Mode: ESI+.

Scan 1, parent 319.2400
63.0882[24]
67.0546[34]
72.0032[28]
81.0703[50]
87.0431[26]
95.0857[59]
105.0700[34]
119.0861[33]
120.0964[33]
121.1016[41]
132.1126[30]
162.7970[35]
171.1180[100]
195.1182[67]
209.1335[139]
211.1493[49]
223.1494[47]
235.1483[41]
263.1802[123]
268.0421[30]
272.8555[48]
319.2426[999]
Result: By mass alone: 121.1016 C9H13+, 119.0861 C9H11+, 105.0700 C8H9+, 95.0857 C7H11+, 81.0703 C6H9+, 67.0546 C5H7+. Formula: undetermined. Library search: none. Eluted at 319 s.

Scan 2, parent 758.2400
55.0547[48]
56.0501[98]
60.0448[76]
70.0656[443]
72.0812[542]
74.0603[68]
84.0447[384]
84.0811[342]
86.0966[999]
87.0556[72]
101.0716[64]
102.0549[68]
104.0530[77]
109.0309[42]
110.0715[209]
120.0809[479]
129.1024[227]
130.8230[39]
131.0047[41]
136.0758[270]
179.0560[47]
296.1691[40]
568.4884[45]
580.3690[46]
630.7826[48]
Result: By mass alone: 136.0758 C8H10NO+, 129.1024 C6H13N2O+, 120.0809 C8H10N+, 86.0966 C5H12N+, 84.0811 C5H10N+, 84.0447 C4H6NO+, 72.0812 C4H10N+, 70.0656 C4H8N+. Often a marker: 136.0758 (tyrosine immonium), 120.0809 (phenylalanine immonium), 86.0966 (leucine or isoleucine immonium); isomers are possible. Ranked ion formulas (unconfirmed): C35H40N3O16+ 0.32. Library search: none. Eluted at 324 s.

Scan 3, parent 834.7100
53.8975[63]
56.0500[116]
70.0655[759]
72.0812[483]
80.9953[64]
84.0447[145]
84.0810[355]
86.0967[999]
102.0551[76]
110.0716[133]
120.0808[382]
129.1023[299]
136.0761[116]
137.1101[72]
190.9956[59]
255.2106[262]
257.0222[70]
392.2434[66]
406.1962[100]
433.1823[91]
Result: By mass alone: 129.1023 C6H13N2O+, 120.0808 C8H10N+, 110.0716 C5H8N3+, 86.0967 C5H12N+, 84.0810 C5H10N+, 84.0447 C4H6NO+, 72.0812 C4H10N+, 70.0655 C4H8N+. Often a marker: 120.0808 (phenylalanine immonium), 86.0967 (leucine or isoleucine immonium), 84.0810 (lysine or pipecolate immonium); isomers are possible. Formula: undetermined. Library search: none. Eluted at 342 s.

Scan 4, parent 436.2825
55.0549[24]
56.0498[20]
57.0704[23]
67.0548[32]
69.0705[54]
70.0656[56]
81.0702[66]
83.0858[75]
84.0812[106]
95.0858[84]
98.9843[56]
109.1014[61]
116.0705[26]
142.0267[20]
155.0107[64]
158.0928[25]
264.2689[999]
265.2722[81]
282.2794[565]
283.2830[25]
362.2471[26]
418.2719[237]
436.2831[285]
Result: Mass differences fit H2O to 418.2719. Fragments: 282.2794 C18H36NO+, 264.2689 C18H34N+. Tentatively the lipid LPE O-16:2 (C21H42NO6P, [M+H]+). (p = 0.70). Eluted at 352 s.

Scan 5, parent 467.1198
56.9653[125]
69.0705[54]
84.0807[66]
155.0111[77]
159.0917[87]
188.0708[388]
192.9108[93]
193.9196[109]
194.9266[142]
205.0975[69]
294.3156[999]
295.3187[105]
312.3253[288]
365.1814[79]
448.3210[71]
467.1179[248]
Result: By mass alone: 159.0917 C10H11N2+, 84.0807 C5H10N+, 69.0705 C5H9+. Formula: undetermined. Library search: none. Eluted at 456 s.

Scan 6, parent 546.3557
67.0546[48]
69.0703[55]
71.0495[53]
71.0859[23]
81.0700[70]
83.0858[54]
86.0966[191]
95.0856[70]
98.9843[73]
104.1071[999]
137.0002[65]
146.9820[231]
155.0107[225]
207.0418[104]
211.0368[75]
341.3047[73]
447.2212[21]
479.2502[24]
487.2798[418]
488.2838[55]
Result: Ion C26H54NNaO7P+, likely [M+Na]+ of C26H54NO7P; structure open. Class: Glycerophospholipids. This scan alone may not settle the call. (p = 0.80). Eluted at 470 s.

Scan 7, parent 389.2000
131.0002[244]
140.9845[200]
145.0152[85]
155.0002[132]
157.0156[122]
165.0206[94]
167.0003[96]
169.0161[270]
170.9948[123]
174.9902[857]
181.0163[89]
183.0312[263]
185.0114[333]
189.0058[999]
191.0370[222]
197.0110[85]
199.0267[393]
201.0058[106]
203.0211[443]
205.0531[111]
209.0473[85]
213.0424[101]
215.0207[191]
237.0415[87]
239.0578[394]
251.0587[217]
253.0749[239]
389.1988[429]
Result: Likely metal adduct ion. (p = 0.86). Eluted at 490 s.

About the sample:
Species: Mus musculus
MS platform: Q Exactive
Preparation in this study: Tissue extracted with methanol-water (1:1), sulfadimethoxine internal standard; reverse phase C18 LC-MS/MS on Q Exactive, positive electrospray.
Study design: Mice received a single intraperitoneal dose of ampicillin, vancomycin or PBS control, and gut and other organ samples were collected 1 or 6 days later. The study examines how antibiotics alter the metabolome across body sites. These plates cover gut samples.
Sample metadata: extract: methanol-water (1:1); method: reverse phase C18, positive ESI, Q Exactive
Dataset: ABX 3D Mouse Plates 1-16
Repository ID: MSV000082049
